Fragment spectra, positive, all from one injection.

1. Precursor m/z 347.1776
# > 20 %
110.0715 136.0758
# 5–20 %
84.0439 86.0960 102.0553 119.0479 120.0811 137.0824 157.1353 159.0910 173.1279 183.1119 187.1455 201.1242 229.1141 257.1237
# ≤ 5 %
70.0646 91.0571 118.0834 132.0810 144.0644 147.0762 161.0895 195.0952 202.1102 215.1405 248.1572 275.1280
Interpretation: Ion formula probably C19H24FN2O3+. Retention time: 62 s.
Assigned peaks: 229.1141 = C14H14FN2+ | 201.1242 = C9H17N2O3+ | 187.1455 = C9H19N2O2+ | 173.1279 = C8H17N2O2+ | 147.0762 = C5H11N2O3+ | 132.0810 = C9H10N+ | 102.0553 = C4H8NO2+ | 86.0960 = C5H12N+ | 84.0439 = C4H6NO+ | 70.0646 = C4H8N+

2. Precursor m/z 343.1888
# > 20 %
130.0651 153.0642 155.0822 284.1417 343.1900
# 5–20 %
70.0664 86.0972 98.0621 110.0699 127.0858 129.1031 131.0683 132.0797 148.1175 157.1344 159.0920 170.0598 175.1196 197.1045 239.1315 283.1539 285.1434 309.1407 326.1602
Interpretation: Composition C17H23N6O2+; not identified further. Class: Indoles and derivatives. Retention time: 65 s.
Assigned peaks: 343.1900 = precursor | 197.1045 = C8H13N4O2+ | 175.1196 = C6H15N4O2+ | 170.0598 = C11H8NO+ | 159.0920 = C10H11N2+ | 157.1344 = C8H17N2O+ | 155.0822 = C7H11N2O2+ | 153.0642 = C5H7N5O+• | 130.0651 = C9H8N+ | 86.0972 = C5H12N+

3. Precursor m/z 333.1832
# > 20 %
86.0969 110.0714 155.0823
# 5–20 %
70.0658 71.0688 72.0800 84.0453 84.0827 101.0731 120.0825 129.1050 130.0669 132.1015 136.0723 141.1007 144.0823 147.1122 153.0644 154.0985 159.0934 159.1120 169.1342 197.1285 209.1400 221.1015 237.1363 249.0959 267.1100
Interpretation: Fragments with one fitting formula: 169.1342 C9H17N2O+, 155.0823 C7H11N2O2+, 110.0714 C5H8N3+, 86.0969 C5H12N+, 70.0658 C4H8N+. Formula: undetermined. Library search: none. Retention time: 58 s.

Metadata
Sample origin: Mus musculus
MS platform: impact
Sample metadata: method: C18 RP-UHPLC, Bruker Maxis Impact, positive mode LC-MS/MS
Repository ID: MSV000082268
